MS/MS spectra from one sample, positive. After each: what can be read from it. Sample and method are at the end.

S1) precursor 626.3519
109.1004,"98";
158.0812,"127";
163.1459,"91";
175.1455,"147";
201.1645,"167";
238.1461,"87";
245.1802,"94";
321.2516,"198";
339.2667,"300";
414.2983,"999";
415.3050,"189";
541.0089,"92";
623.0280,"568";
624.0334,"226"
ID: C32H52NO11+; most likely C32H51NO11 as [M+H]+. No structure assigned. Class: Steroids and steroid derivatives. (p = 0.84). RT = 353 s.
Peak formulas, by exact mass: 109.1004 C8H13+; 158.0812 C7H12NO3+; 339.2667 C24H35O+; 414.2983 C26H40NO3+; 415.3050 C23H43O6+
Candidates for C32H51NO11 [M+H]+, with the chance of each: Glycochenodeoxycholic acid 3-glucuronide, CC(CCC(=O)NCC(=O)O)C1CCC2C3C(O)CC4CC(OC5OC(C(=O)O)C(O)C(O)C5O)CCC4(C)C3CCC12C, p=0.45; CC(CCC(=O)NCC(=O)O)C1CCC2C3CCC4CC(OC5OC(C(=O)O)C(O)C(O)C5O)CCC4(C)C3CC(O)C12C (in silico), p=0.06; something else, p=0.49

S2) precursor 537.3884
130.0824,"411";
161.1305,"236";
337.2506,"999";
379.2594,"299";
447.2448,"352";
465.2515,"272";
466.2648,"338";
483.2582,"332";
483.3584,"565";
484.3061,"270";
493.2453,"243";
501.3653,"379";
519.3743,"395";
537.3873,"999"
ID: Ion formula C30H53N2O6+; adduct and structure open. RT = 342 s

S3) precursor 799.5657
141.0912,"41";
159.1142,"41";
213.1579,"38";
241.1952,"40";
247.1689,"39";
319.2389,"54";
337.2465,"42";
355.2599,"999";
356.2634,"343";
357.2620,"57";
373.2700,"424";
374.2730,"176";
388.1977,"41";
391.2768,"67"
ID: Best ion formula, uncertain: C48H79O9+. Another ion of the same compound would help confirm this. (p = 0.66). RT = 363 s.
Peak formulas, by exact mass: 141.0912 C8H13O2+; 319.2389 C24H31+; 355.2599 C24H35O2+; 373.2700 C24H37O3+

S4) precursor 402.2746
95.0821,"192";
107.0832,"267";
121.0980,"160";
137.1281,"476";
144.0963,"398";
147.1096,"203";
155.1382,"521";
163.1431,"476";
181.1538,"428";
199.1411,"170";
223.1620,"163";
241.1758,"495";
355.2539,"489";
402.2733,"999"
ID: By mass alone: 163.1431 C7H19N2O2+. Formula: undetermined. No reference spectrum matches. RT = 361 s

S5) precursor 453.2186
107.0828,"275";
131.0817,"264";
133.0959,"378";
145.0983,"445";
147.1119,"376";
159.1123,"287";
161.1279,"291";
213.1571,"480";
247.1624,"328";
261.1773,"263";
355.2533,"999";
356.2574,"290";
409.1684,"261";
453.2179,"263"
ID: By mass alone: 147.1119 C6H15N2O2+, 133.0959 C5H13N2O2+. Formula: undetermined. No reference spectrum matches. RT = 361 s

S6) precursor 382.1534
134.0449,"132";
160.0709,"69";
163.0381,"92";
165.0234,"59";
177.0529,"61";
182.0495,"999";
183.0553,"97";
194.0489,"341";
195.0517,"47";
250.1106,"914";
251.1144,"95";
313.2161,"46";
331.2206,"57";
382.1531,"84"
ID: Likely CSc1nc(NCC=C(C)C)c2ncn(C3OC(CO)C(O)C3O)c2n1 (C16H23N5O4S, [M+H]+). Class: Purine nucleosides. (p = 0.74). RT = 358 s.
Peak formulas, by exact mass: 160.0709 C5H10N3O3+; 163.0381 C9H7O3+; 177.0529 C10H9O3+; 182.0495 C6H8N5S+; 194.0489 C7H8N5S+ loss of C9H16O4; 250.1106 C11H16N5S+ (*n1cnc2c(NCC=C(C)C)nc(SC)nc21); 382.1531 C16H24N5O4S+ (precursor)
Candidates for C16H23N5O4S [M+H]+, with the chance of each: CSc1nc(NCC=C(C)C)c2ncn(C3OC(CO)C(O)C3O)c2n1, p=0.74; something else, p=0.26

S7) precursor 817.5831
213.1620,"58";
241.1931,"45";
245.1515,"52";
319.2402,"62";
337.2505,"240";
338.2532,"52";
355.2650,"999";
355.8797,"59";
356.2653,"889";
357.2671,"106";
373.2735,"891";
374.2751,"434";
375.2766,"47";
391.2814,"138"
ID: Ion formula C48H81O10+; adduct and structure open. RT = 362 s

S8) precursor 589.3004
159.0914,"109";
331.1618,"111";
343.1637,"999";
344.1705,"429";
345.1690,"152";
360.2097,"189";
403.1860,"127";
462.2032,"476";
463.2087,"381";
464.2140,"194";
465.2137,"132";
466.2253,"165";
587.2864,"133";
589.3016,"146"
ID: Tentatively C=CC1=C(C)C(CC2=NC(=Cc3[nH]c(CC4NC(=O)C(C)=C4CC)c(C)c3CCC(=O)O)C(CCC(=O)O)=C2C)NC1=O or a related isomer (C33H40N4O6, [M+H]+). Class: Tetrapyrroles and derivatives. (p = 0.50). RT = 342 s.
Peak formulas, by exact mass: 159.0914 C10H11N2+; 343.1637 C19H23N2O4+; 344.1705 C19H24N2O4+•; 360.2097 C16H30N3O6+; 463.2087 C28H31O6+ loss of C5H10N4; 464.2140 C26H30N3O5+ loss of C7H11NO; 466.2253 C30H30N2O3+•; 589.3016 C33H41N4O6+ (precursor)
Candidates for C33H40N4O6 [M+H]+, with the chance of each: C=CC1=C(C)C(CC2=NC(=Cc3[nH]c(CC4NC(=O)C(C)=C4CC)c(C)c3CCC(=O)O)C(CCC(=O)O)=C2C)NC1=O, p=0.40; C=CC1=C(C)C(=O)NC1CC1=NC(=Cc2[nH]c(CC3NC(=O)C(CC)=C3C)c(C)c2CCC(=O)O)C(CCC(=O)O)=C1C, p=0.04; something else, p=0.56

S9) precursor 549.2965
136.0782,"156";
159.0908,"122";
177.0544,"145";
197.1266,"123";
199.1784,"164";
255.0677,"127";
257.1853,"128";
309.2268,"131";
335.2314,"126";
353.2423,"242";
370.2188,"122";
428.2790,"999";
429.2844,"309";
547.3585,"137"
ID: By mass alone: 159.0908 C10H11N2+. Formula: undetermined. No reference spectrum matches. RT = 345 s

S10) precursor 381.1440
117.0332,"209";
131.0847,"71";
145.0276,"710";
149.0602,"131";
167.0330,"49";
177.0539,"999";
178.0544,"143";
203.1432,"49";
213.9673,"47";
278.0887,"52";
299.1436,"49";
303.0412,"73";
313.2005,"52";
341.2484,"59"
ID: Tentatively COc1cc(C=CC(=O)NC(Cc2c[nH]c3ccccc23)C(=O)O)ccc1O or a related isomer (C21H20N2O5, [M+H]+). (p = 0.67). RT = 342 s.
Peak formulas, by exact mass: 117.0332 C8H5O+; 131.0847 C10H11+; 145.0276 C9H5O2+; 167.0330 C8H7O4+; 177.0539 C10H9O3+
Candidates for C21H20N2O5 [M+H]+, with the chance of each: COc1cc(C=CC(=O)NC(Cc2c[nH]c3ccccc23)C(=O)O)ccc1O, p=0.27; COc1cc(C=CC(=O)OC(=O)C(N)Cc2c[nH]c3ccccc23)ccc1O (in silico), p=0.04; something else, p=0.69

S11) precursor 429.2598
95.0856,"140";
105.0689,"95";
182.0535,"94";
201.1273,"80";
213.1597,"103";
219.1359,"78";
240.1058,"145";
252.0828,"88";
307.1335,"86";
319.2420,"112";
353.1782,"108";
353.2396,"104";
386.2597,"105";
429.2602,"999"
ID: Ion formula C24H38NaO5+; adduct and structure open. Another ion of the same compound would help confirm this. RT = 347 s

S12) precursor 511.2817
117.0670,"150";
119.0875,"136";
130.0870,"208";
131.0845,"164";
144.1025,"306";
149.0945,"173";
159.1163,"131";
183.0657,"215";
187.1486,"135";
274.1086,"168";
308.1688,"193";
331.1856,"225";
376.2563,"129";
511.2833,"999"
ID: By mass alone: 159.1163 C12H15+, 131.0845 C10H11+. Formula: undetermined. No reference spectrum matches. RT = 345 s

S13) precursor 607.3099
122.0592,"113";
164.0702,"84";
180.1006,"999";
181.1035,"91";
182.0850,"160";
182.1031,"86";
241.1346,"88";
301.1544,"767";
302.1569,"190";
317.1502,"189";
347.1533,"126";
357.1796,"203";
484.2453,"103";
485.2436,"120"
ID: Best ion formula, uncertain: C33H43N4O7+. Class: Tetrapyrroles and derivatives. (p = 0.53). RT = 353 s.
Peak formulas, by exact mass: 122.0592 C7H8NO+; 164.0702 C9H10NO2+; 180.1006 C10H14NO2+; 301.1544 C17H21N2O3+; 347.1533 C13H23N4O7+; 357.1796 C20H25N2O4+; 485.2436 C30H33N2O4+ loss of C3H10N2O3

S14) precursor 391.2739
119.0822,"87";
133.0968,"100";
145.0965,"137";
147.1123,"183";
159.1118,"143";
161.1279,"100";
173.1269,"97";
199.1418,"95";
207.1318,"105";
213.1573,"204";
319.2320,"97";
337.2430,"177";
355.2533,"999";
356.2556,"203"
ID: Mass differences fit 2 H2O to 355.2533, 3 H2O to 337.2430. By mass alone: 145.0965 C6H13N2O2+. Formula: undetermined. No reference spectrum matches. RT = 365 s

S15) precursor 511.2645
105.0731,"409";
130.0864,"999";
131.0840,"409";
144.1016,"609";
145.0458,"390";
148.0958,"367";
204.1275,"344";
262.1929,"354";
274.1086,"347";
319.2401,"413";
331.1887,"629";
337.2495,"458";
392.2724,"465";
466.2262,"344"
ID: By mass alone: 148.0958 C6H14NO3+, 144.1016 C7H14NO2+, 130.0864 C6H12NO2+. Formula: undetermined. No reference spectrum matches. RT = 344 s

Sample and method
Organism: Homo sapiens
MS platform: maXis
Preparation in this study: C18 reversed-phase LC-MS/MS, positive polarity, maXis instrument.
Method: C18 LC-MS/MS, positive mode, maXis
Clinical group: inflammatory bowel disease
Material: stool
Title: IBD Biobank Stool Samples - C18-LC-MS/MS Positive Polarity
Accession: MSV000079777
